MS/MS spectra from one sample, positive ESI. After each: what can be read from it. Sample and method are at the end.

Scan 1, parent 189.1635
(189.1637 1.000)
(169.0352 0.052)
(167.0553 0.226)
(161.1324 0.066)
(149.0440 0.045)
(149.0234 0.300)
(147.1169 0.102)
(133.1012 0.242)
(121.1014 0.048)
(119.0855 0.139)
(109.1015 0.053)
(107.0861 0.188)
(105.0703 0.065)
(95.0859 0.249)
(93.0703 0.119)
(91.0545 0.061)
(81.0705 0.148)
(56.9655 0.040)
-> Composition C14H21+; not identified further. RT = 405 s.
Fragment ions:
- 81.0705 = C6H9+ (C8H12 lost)
- 91.0545 = C7H7+ (C7H14 lost)
- 93.0703 = C7H9+ (C7H12 lost)
- 95.0859 = C7H11+ (C7H10 lost)
- 105.0703 = C8H9+ (C6H12 lost)
- 107.0861 = C8H11+ (C6H10 lost)
- 109.1015 = C8H13+ (C6H8 lost)
- 119.0855 = C9H11+ (C5H10 lost)
- 121.1014 = C9H13+ (C5H8 lost)
- 133.1012 = C10H13+ (C4H8 lost)
- 147.1169 = C11H15+ (C3H6 lost)
- 161.1324 = C12H17+ (C2H4 lost)
- 189.1637 = C14H21+ precursor

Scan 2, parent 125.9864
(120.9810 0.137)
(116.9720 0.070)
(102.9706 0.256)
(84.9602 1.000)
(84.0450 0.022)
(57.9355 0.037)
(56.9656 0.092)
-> Reads as inorganic or metal-containing ion. RT = 381 s

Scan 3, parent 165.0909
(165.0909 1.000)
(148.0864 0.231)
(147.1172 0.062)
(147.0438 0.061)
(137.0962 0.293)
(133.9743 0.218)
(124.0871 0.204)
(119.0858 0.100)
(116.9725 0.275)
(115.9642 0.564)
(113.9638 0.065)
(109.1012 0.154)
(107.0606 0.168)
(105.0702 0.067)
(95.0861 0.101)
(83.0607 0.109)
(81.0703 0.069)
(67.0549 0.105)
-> Likely formula C10H12O2 ([M+H]+, ion C10H13O2+). RT = 398 s

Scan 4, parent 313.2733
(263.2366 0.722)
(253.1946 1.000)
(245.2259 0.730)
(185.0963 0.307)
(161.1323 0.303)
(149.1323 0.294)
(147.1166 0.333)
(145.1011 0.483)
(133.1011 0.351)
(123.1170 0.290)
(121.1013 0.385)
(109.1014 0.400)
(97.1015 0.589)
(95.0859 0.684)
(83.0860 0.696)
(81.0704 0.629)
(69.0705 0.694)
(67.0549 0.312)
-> Composition C19H37O3+; not identified further. RT = 375 s.
Fragment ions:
- 67.0549 = C5H7+
- 69.0705 = C5H9+
- 81.0704 = C6H9+
- 83.0860 = C6H11+
- 95.0859 = C7H11+
- 97.1015 = C7H13+
- 109.1014 = C8H13+
- 121.1013 = C9H13+ (C10H24O3 lost)
- 123.1170 = C9H15+ (C10H22O3 lost)
- 133.1011 = C10H13+ (C9H24O3 lost)
- 145.1011 = C11H13+ (C8H24O3 lost)
- 147.1166 = C11H15+ (C8H22O3 lost)
- 149.1323 = C11H17+ (C8H20O3 lost)
- 161.1323 = C12H17+ (C7H20O3 lost)
- 245.2259 = C18H29+ (CH8O3 lost)
- 263.2366 = C18H31O+ (CH6O2 lost)

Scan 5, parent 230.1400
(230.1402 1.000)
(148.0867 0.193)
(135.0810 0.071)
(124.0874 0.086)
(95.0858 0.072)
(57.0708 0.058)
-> Best ion formula, uncertain: C12H16N5+. RT = 400 s.
Fragment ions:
- 57.0708 = C4H9+ (C8H7N5 lost)
- 95.0858 = C7H11+ (C5H5N5 lost)
- 124.0874 = C6H10N3+ (C6H6N2 lost)
- 148.0867 = C8H10N3+ (C4H6N2 lost)
- 230.1402 = C12H16N5+ precursor

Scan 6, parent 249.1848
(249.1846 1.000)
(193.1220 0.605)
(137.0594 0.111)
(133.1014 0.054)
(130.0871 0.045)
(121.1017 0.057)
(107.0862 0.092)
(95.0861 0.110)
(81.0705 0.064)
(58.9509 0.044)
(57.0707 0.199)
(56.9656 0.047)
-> Likely 3',5'-Bis(tert-butyl)-4'-hydroxyacetophenone, CC(=O)c1cc(C(C)(C)C)c(O)c(C(C)(C)C)c1 (C16H24O2, [M+H]+). RT = 379 s.
Structure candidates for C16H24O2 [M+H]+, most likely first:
- 3',5'-Bis(tert-butyl)-4'-hydroxyacetophenone, CC(=O)c1cc(C(C)(C)C)c(O)c(C(C)(C)C)c1: 0.73
- 1-(3,5-ditert-butyl-2-hydroxyphenyl)ethanone, CC(=O)c1cc(C(C)(C)C)cc(C(C)(C)C)c1O: 0.03
- 7-tert-butyl-2,2,8-trimethyl-3,4-dihydrochromen-6-ol, Cc1c2c(cc(O)c1C(C)(C)C)CCC(C)(C)O2: 0.03
- something else: 0.21
Fragment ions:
- 57.0707 = C4H9+ from *C(C)(C)C
- 81.0705 = C6H9+ (C10H16O2 lost)
- 95.0861 = C7H11+ (C9H14O2 lost)
- 107.0862 = C8H11+ (C8H14O2 lost)
- 121.1017 = C9H13+ (C7H12O2 lost)
- 133.1014 = C10H13+ (C6H12O2 lost)
- 137.0594 = C8H9O2+ (C8H16 lost)
- 193.1220 = C12H17O2+ from *c1cc(C(C)=O)cc(C(C)(C)C)c1O
- 249.1846 = C16H25O2+ precursor

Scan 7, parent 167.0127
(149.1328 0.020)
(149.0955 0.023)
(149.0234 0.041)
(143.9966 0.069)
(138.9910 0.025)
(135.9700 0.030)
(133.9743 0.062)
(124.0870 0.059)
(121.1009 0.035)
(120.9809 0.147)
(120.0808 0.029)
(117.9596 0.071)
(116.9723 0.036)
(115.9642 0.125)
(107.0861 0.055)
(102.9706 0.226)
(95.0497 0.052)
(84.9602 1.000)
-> Reads as inorganic or metal-containing ion. RT = 382 s

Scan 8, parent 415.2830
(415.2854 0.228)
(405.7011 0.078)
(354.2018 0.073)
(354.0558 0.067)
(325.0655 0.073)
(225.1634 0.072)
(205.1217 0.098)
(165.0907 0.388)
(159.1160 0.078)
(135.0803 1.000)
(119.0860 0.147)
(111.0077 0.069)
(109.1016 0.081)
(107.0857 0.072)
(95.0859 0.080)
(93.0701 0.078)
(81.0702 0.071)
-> Best ion formula, uncertain: C26H39O4+. A better scan would help confirm this. RT = 401 s.
Structure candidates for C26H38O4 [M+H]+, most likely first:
- 11'-Carboxy-alpha-tocotrienol, CC(=CCCC1(C)CCc2c(C)c(O)c(C)c(C)c2O1)CCC=C(C)CCC(=O)O: 0.18
- COC(=O)C1=C(C)C(C)(CC=C(C)CCC=C(C)CCC=C(C)C)C(=O)C(C)=C1O: 0.05
- something else: 0.77
Fragment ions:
- 81.0702 = C6H9+
- 93.0701 = C7H9+
- 95.0859 = C7H11+
- 107.0857 = C8H11+
- 109.1016 = C8H13+
- 111.0077 = C5H3O3+
- 119.0860 = C9H11+
- 135.0803 = C9H11O+
- 159.1160 = C12H15+
- 165.0907 = C10H13O2+
- 205.1217 = C13H17O2+
- 225.1634 = C17H21+ (C9H18O4 lost)
- 415.2854 = C26H39O4+ precursor

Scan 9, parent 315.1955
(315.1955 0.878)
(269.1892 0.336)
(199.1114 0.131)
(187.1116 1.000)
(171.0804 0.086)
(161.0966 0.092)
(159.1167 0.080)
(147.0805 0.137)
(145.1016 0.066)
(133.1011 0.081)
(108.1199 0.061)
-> Tentatively CC(C)c1ccc2c(c1)C(=O)CC1C(C)(C(=O)O)CCCC21C or a related isomer (C20H26O3, [M+H]+). RT = 402 s.
Structure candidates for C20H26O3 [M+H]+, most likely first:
- CC(C)c1ccc2c(c1)C(=O)CC1C(C)(C(=O)O)CCCC21C: 0.36
- CC(C)c1ccc2c(c1)C(=O)CC1C(C)(OC=O)CCCC21C: 0.08
- 12-Oxograndiflorenic acid, C=C1CC23CCC4C(C)(C(=O)O)CCCC4(C)C2=CC(=O)C1C3: 0.06
- CC(C)c1ccc2c(c1)CC(=O)C1C(C)(C(=O)O)CCCC21C: 0.05
- CC(C)c1ccc2c(c1)C(=O)CC1(C)C(C(=O)O)CCCC21C: 0.04
- something else: 0.41
Fragment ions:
- 133.1011 = C10H13+ (C10H14O3 lost)
- 145.1016 = C11H13+ (C9H14O3 lost)
- 147.0805 = C10H11O+ (C10H16O2 lost)
- 159.1167 = C12H15+ (C8H12O3 lost)
- 161.0966 = C11H13O+ (C9H14O2 lost)
- 171.0804 = C12H11O+ (C8H16O2 lost)
- 187.1116 = C13H15O+ (C7H12O2 lost)
- 199.1114 = C14H15O+ (C6H12O2 lost)
- 315.1955 = C20H27O3+ precursor

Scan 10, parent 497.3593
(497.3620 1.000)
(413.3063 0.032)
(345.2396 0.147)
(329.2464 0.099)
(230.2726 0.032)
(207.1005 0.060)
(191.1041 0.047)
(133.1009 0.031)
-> Best ion formula, uncertain: C30H50NaO4+. Class: Prenol lipids. RT = 385 s.
Fragment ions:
- 133.1009 = C10H13+
- 191.1041 = C10H16NaO2+
- 329.2464 = C20H34NaO2+ (C10H16O2 lost)
- 345.2396 = C20H34NaO3+ (C10H16O lost)
- 413.3063 = C27H41O3+ (C3H9NaO lost)
- 497.3620 = C30H50NaO4+ precursor

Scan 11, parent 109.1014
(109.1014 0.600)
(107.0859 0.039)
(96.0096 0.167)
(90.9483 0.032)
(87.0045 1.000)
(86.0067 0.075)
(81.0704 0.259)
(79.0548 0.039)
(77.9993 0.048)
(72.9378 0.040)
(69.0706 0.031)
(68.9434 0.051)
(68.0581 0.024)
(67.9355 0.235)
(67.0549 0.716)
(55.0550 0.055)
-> Composition C8H13+; not identified further. RT = 396 s

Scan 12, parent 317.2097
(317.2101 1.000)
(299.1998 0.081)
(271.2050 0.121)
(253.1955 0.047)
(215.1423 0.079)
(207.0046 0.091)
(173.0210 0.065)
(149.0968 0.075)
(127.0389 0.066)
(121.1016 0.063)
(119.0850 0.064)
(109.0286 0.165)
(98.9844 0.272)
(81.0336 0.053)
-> Best ion formula, uncertain: C20H29O3+. A better scan would help confirm this. RT = 400 s.
Fragment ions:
- 81.0336 = C5H5O+
- 109.0286 = C6H5O2+
- 119.0850 = C9H11+ (C11H18O3 lost)
- 121.1016 = C9H13+ (C11H16O3 lost)
- 127.0389 = C6H7O3+ (C14H22 lost)
- 149.0968 = C10H13O+ (C10H16O2 lost)
- 215.1423 = C15H19O+ (C5H10O2 lost)
- 253.1955 = C19H25+ (CH2O2 + H2O lost)
- 271.2050 = C19H27O+ (CH2O2 lost)
- 317.2101 = C20H29O3+ precursor

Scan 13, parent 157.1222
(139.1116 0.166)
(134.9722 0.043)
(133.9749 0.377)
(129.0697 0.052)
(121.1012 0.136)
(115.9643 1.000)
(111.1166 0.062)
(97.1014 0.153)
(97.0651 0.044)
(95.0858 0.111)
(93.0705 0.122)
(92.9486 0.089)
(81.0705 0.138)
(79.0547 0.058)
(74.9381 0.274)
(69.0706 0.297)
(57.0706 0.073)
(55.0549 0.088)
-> Composition C9H17O2+; not identified further. A better scan would help confirm this. Much of the strong signal is not assigned to this ion. RT = 394 s

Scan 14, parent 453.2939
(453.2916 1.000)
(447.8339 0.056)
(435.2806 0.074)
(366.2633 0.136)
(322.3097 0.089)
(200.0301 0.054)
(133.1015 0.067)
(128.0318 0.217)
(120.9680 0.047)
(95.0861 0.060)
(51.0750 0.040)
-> Best ion formula, uncertain: C22H42N2NaO6+. A better scan would help confirm this. RT = 377 s.
Fragment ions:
- 95.0861 = C7H11+
- 128.0318 = C3H7NNaO3+
- 133.1015 = C10H13+
- 322.3097 = C21H40NO+ (CH2NNaO5 lost)
- 366.2633 = C21H36NO4+ (CH6NNaO2 lost)
- 453.2916 = C22H42N2NaO6+ precursor

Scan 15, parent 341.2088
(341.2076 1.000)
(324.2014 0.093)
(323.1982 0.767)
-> Best ion formula, uncertain: C20H30NaO3+. Class: Prenol lipids. RT = 371 s.
Structure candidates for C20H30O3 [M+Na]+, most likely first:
- (Ent-7alpha)-7-Hydroxy-8(14),15-pimaradien-19-oic acid, C=CC1(C)C=C2C(O)CC3C(C)(C(=O)O)CCCC3(C)C2CC1: 0.19
- abieta-8,11,13-triene-7,15,18-triol, CC(C)(O)c1ccc2c(c1)C(O)CC1C(C)(CO)CCCC21C: 0.04
- something else: 0.77
Fragment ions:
- 323.1982 = C20H28NaO2+ (H2O lost)
- 341.2076 = C20H30NaO3+ precursor

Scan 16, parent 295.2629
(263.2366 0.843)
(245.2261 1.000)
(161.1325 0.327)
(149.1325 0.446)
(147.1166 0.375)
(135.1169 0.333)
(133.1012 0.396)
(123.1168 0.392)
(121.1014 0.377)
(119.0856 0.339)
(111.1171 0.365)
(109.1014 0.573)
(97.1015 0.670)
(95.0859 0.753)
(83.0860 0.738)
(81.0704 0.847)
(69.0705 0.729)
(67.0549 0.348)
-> Tentatively the lipid FA 18:1;O methyl ester (C19H36O3, [M+H-H2O]+). RT = 375 s.
Fragment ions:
- 67.0549 = C5H7+
- 69.0705 = C5H9+
- 81.0704 = C6H9+
- 83.0860 = C6H11+
- 95.0859 = C7H11+
- 97.1015 = C7H13+ (C12H22O2 lost)
- 109.1014 = C8H13+ (C11H22O2 lost)
- 111.1171 = C8H15+ (C11H20O2 lost)
- 119.0856 = C9H11+ (C10H24O2 lost)
- 121.1014 = C9H13+ (C10H22O2 lost)
- 123.1168 = C9H15+ (C10H20O2 lost)
- 133.1012 = C10H13+ (C9H22O2 lost)
- 135.1169 = C10H15+ (C9H20O2 lost)
- 147.1166 = C11H15+ (C8H20O2 lost)
- 149.1325 = C11H17+ (C8H18O2 lost)
- 161.1325 = C12H17+ (C7H18O2 lost)
- 245.2261 = C18H29+ (CH6O2 lost)
- 263.2366 = C18H31O+ (CH4O lost)

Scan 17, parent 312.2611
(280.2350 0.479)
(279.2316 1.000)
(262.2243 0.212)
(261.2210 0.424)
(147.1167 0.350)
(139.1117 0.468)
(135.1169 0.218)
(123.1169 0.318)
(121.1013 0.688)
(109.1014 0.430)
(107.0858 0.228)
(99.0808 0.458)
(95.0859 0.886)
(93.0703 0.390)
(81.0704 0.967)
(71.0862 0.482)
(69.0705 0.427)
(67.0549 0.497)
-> Tentatively the lipid FA 18:2;O methyl ester (C19H34O3, [M+H]+). What was isolated is the M+1 isotope of that ion. RT = 394 s

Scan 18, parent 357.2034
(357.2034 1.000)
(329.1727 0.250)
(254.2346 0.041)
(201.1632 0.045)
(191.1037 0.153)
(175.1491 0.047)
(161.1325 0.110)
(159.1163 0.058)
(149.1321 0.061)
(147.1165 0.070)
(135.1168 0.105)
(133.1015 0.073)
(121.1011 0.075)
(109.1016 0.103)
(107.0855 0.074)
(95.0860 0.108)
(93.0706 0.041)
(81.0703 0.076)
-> Best ion formula, uncertain: C20H30NaO4+. A better scan would help confirm this. RT = 377 s.
Fragment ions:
- 81.0703 = C6H9+
- 93.0706 = C7H9+
- 95.0860 = C7H11+
- 107.0855 = C8H11+
- 109.1016 = C8H13+
- 121.1011 = C9H13+
- 133.1015 = C10H13+
- 135.1168 = C10H15+
- 147.1165 = C11H15+
- 149.1321 = C11H17+
- 159.1163 = C12H15+ (C8H15NaO4 lost)
- 161.1325 = C12H17+ (C8H13NaO4 lost)
- 175.1491 = C13H19+ (C7H11NaO4 lost)
- 191.1037 = C10H16NaO2+ (C10H14O2 lost)
- 201.1632 = C15H21+ (C5H9NaO4 lost)
- 329.1727 = C18H26NaO4+ (C2H4 lost)
- 357.2034 = C20H30NaO4+ precursor

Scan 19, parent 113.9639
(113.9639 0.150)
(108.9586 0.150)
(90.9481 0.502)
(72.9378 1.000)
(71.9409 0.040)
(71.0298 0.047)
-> Probably not a sample metabolite as such: iron adduct ion, FeC2H4NO+. RT = 386 s

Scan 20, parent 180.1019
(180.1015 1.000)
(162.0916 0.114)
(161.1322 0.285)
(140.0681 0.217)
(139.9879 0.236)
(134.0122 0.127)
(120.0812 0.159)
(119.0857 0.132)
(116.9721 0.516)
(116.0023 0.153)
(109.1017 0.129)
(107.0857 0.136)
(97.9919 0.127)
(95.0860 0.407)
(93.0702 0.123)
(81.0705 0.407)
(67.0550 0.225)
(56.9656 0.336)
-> Composition C10H14NO2+; not identified further. A better scan would help confirm this. RT = 389 s.
Fragment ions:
- 67.0550 = C5H7+ (C5H7NO2 lost)
- 81.0705 = C6H9+ (C4H5NO2 lost)
- 93.0702 = C7H9+ (C3H5NO2 lost)
- 95.0860 = C7H11+ (C3H3NO2 lost)
- 107.0857 = C8H11+ (C2H3NO2 lost)
- 109.1017 = C8H13+ (C2HNO2 lost)
- 119.0857 = C9H11+ (CH3NO2 lost)
- 120.0812 = C8H10N+ (C2H4O2 lost)
- 162.0916 = C10H12NO+ (H2O lost)
- 180.1015 = C10H14NO2+ precursor

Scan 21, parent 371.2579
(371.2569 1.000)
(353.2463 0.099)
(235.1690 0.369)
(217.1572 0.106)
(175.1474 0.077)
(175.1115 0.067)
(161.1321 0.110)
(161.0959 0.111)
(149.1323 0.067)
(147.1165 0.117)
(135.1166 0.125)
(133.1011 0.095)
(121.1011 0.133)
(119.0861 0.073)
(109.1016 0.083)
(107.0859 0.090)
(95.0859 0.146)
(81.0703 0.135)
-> Likely 3-oxochola-4,6-dien-24-oate, CC(CCC(=O)O)C1CCC2C3C=CC4=CC(=O)CCC4(C)C3CCC12C (C24H34O3, [M+H]+). Class: Steroids and steroid derivatives. RT = 371 s.
Structure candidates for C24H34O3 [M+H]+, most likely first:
- 3-oxochola-4,6-dien-24-oate, CC(CCC(=O)O)C1CCC2C3C=CC4=CC(=O)CCC4(C)C3CCC12C: 0.85
- something else: 0.15
Fragment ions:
- 81.0703 = C6H9+
- 95.0859 = C7H11+
- 107.0859 = C8H11+
- 109.1016 = C8H13+
- 119.0861 = C9H11+
- 121.1011 = C9H13+
- 133.1011 = C10H13+
- 135.1166 = C10H15+
- 147.1165 = C11H15+
- 149.1323 = C11H17+
- 161.0959 = C11H13O+
- 161.1321 = C12H17+
- 175.1115 = C12H15O+ (C12H20O2 lost)
- 175.1474 = C13H19+ (C11H16O3 lost)
- 235.1690 = C15H23O2+ (C9H12O lost)
- 371.2569 = C24H35O3+ precursor

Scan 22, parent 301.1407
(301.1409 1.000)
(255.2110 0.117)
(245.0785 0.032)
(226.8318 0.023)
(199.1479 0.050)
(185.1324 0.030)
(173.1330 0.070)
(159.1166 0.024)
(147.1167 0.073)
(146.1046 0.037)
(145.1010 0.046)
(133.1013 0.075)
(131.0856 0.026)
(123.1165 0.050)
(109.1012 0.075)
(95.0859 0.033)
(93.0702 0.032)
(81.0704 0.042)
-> Likely formula C16H22O4 ([M+Na]+, ion C16H22NaO4+). RT = 403 s.
Structure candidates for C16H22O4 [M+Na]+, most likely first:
- Dibutyl phthalate, CCCCOC(=O)c1ccccc1C(=O)OCCCC: 0.22
- Diisobutyl phthalate, CC(C)COC(=O)c1ccccc1C(=O)OCC(C)C: 0.08
- Dibutyl terephthalate, CCCCOC(=O)c1ccc(C(=O)OCCCC)cc1: 0.06
- something else: 0.64
Fragment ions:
- 81.0704 = C6H9+
- 93.0702 = C7H9+
- 95.0859 = C7H11+
- 109.1012 = C8H13+ (C8H9NaO4 lost)
- 123.1165 = C9H15+ (C7H7NaO4 lost)
- 131.0856 = C10H11+ (C6H11NaO4 lost)
- 133.1013 = C10H13+ (C6H9NaO4 lost)
- 145.1010 = C11H13+ (C5H9NaO4 lost)
- 147.1167 = C11H15+ (C5H7NaO4 lost)
- 159.1166 = C12H15+ (C4H7NaO4 lost)
- 173.1330 = C13H17+ (C3H5NaO4 lost)
- 185.1324 = C14H17+ (C2H5NaO4 lost)
- 199.1479 = C15H19+ (CH3NaO4 lost)
- 245.0785 = C12H14NaO4+ (C4H8 lost)
- 301.1409 = C16H22NaO4+ precursor

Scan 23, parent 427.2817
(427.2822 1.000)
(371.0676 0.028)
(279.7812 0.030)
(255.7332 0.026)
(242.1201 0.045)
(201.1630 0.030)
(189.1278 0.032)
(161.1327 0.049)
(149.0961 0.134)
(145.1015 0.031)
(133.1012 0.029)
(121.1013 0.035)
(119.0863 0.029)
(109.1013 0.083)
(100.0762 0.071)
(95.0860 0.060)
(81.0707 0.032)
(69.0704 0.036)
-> Likely formula C25H40O4 ([M+Na]+, ion C25H40NaO4+). A better scan would help confirm this. RT = 371 s.
Fragment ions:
- 69.0704 = C5H9+
- 81.0707 = C6H9+
- 95.0860 = C7H11+
- 109.1013 = C8H13+
- 119.0863 = C9H11+
- 121.1013 = C9H13+
- 133.1012 = C10H13+
- 145.1015 = C11H13+
- 149.0961 = C10H13O+
- 161.1327 = C12H17+
- 189.1278 = C13H17O+
- 201.1630 = C15H21+
- 427.2822 = C25H40NaO4+ precursor

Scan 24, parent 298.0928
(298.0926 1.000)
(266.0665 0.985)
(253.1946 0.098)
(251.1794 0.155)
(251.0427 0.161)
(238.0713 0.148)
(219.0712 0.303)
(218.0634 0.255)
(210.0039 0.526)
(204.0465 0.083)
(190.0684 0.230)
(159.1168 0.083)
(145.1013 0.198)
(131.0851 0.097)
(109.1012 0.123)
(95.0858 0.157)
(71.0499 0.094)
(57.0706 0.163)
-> Likely formula C14H19NO2S2 ([M+H]+, ion C14H20NO2S2+). RT = 381 s.
Fragment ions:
- 57.0706 = C4H9+
- 71.0499 = C4H7O+
- 95.0858 = C7H11+
- 109.1012 = C8H13+ (C6H7NO2S2 lost)
- 131.0851 = C10H11+ (C4H9NO2S2 lost)
- 145.1013 = C11H13+ (C3H7NO2S2 lost)
- 159.1168 = C12H15+ (C2H5NO2S2 lost)
- 190.0684 = C11H12NS+ (C3H8O2S lost)
- 210.0039 = C9H8NOS2+ (C5H12O lost)
- 218.0634 = C12H12NOS+ (C2H8OS lost)
- 219.0712 = C12H13NOS+•
- 238.0713 = C12H16NS2+ (C2H4O2 lost)
- 251.0427 = C12H13NOS2+•
- 266.0665 = C13H16NOS2+ (CH4O lost)
- 298.0926 = C14H20NO2S2+ precursor

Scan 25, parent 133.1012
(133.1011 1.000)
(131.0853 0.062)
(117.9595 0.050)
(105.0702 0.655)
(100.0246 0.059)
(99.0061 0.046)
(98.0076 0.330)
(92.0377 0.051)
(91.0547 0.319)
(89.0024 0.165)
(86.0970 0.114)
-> Mass differences fit C2H4 to 105.0702, C3H6 to 91.0547. Fragments with one fitting formula: 131.0853 C10H11+, 105.0702 C8H9+, 91.0547 C7H7+. Often a marker: 91.0547 (benzyl or tropylium); isomers are possible. RT = 376 s

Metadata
Source: Rattus norvegicus
MS platform: Q Exactive
Study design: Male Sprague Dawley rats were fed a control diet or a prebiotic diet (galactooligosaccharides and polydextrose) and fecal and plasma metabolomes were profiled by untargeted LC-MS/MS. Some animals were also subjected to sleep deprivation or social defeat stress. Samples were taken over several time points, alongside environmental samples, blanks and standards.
Sample metadata: latitude and longitude as deposited: 42.06 N, 87.67 W; method: C18 reverse phase, positive mode, Q Exactive; time: time point 2; treatment: prebiotic diet (GOS and polydextrose); material: feces; extract: methanol-water methanol-water (1:1); strain: Sprague Dawley
Title: ONR Primary - Stool and Plasma
